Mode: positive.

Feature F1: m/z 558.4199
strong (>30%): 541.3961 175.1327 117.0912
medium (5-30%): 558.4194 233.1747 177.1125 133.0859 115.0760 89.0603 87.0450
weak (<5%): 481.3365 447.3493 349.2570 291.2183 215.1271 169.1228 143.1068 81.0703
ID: Fragments with one fitting formula: 117.0912 C6H13O2+, 115.0760 C6H11O2+, 89.0603 C4H9O2+. RT 5.3 min.

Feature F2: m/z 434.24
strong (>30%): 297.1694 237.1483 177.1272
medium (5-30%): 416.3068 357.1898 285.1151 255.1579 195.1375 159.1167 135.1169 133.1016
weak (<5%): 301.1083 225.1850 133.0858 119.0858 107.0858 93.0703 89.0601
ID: Fragments with one fitting formula: 159.1167 C12H15+, 135.1169 C10H15+. RT 5.4 min.

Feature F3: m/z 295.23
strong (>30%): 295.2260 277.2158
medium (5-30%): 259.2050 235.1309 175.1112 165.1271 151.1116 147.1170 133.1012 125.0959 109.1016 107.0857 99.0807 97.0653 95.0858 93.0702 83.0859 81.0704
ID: Fragments with one fitting formula: 95.0858 C7H11+, 93.0702 C7H9+, 83.0859 C6H11+, 81.0704 C6H9+. RT 5.2 min.

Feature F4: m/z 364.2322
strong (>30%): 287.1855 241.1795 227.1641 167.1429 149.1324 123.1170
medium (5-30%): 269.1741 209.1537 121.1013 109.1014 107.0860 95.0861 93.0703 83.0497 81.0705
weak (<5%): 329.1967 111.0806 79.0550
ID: Fragments with one fitting formula: 149.1324 C11H17+, 123.1170 C9H15+, 121.1013 C9H13+, 109.1014 C8H13+, 107.0860 C8H11+, 95.0861 C7H11+, 93.0703 C7H9+, 83.0497 C5H7O+, 81.0705 C6H9+. RT 5.3 min.

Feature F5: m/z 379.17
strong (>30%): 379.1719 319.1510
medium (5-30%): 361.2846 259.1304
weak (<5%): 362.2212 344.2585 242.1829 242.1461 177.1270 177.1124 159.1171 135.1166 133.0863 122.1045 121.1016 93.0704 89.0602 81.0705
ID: Fragments with one fitting formula: 159.1171 C12H15+, 121.1016 C9H13+, 93.0704 C7H9+, 89.0602 C4H9O2+, 81.0705 C6H9+. RT 5.2 min.

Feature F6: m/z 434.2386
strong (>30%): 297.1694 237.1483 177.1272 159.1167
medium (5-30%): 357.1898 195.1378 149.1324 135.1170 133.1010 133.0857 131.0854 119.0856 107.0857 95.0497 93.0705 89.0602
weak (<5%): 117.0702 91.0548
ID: Fragments with one fitting formula: 159.1167 C12H15+, 149.1324 C11H17+, 135.1170 C10H15+, 131.0854 C10H11+, 119.0856 C9H11+, 107.0857 C8H11+, 95.0497 C6H7O+, 93.0705 C7H9+, 89.0602 C4H9O2+. RT 5.3 min.

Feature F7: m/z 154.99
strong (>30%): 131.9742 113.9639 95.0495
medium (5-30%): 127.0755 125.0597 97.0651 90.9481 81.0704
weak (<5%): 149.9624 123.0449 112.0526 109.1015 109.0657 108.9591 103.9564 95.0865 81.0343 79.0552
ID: Reads as iron adduct ion (FeC4H7N2O+). (p = 0.90). RT 5.4 min.

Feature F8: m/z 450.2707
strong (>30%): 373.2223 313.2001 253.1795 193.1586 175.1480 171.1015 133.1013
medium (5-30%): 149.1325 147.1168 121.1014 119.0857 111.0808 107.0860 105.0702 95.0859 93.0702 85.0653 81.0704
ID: Fragments with one fitting formula: 149.1325 C11H17+, 147.1168 C11H15+, 121.1014 C9H13+, 119.0857 C9H11+, 111.0808 C7H11O+, 107.0860 C8H11+, 105.0702 C8H9+, 95.0859 C7H11+, 93.0702 C7H9+, 85.0653 C5H9O+, 81.0704 C6H9+. RT 5.3 min.

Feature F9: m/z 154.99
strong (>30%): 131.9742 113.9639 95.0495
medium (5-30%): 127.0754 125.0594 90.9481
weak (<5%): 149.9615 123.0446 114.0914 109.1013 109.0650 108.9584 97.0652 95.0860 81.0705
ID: Reads as iron adduct ion (FeC4H7N2O+). (p = 0.90). RT 5.3 min.

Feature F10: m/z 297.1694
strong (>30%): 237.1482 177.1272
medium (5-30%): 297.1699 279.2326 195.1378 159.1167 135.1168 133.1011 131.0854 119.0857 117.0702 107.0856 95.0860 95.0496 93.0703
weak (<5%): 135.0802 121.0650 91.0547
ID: Fragments with one fitting formula: 159.1167 C12H15+, 135.1168 C10H15+, 131.0854 C10H11+, 119.0857 C9H11+, 117.0702 C9H9+, 107.0856 C8H11+, 95.0860 C7H11+, 95.0496 C6H7O+, 93.0703 C7H9+. RT 5.3 min.

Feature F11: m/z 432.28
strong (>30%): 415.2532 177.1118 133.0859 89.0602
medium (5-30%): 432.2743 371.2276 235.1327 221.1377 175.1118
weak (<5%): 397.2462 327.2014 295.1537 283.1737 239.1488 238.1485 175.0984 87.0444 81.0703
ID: Fragments with one fitting formula: 89.0602 C4H9O2+. RT 5.3 min.

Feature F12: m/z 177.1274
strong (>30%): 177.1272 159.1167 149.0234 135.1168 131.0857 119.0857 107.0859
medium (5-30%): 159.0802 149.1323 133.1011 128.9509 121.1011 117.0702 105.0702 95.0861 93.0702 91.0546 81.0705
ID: Fragments with one fitting formula: 159.1167 C12H15+, 149.1323 C11H17+, 135.1168 C10H15+, 131.0857 C10H11+, 121.1011 C9H13+, 119.0857 C9H11+, 117.0702 C9H9+, 107.0859 C8H11+, 105.0702 C8H9+, 95.0861 C7H11+, 93.0702 C7H9+, 91.0546 C7H7+, 81.0705 C6H9+. RT 5.2 min.

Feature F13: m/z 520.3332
strong (>30%): 520.3341 503.3052 203.1431 177.1120 133.0859 89.0602
medium (5-30%): 443.2268 415.2529 383.2043 323.1858 283.1740 263.1637 221.1377 185.1327 175.0964 145.1010 131.0702 87.0446
ID: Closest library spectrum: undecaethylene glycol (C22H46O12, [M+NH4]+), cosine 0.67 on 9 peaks; too weak to name it. Fragments with one fitting formula: 145.1010 C11H13+, 89.0602 C4H9O2+, 87.0446 C4H7O2+. RT 5.3 min.

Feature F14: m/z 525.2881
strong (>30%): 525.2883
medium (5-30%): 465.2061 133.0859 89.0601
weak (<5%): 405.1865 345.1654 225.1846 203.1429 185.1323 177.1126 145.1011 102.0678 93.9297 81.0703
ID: Fragments with one fitting formula: 145.1011 C11H13+, 89.0601 C4H9O2+, 81.0703 C6H9+. RT 5.2 min.

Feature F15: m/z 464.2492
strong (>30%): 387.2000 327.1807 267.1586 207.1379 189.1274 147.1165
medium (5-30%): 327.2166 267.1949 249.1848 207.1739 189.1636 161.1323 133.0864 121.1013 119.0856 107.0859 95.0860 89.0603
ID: Fragments with one fitting formula: 161.1323 C12H17+, 147.1165 C11H15+, 121.1013 C9H13+, 119.0856 C9H11+, 107.0859 C8H11+, 95.0860 C7H11+, 89.0603 C4H9O2+. RT 5.3 min.

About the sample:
Source: Homo sapiens
Acquired on: Q Exactive
Study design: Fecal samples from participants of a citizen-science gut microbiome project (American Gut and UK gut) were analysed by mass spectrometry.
Run details: method: Q Exactive; material: feces
Project: AMG SeedGrant
Repository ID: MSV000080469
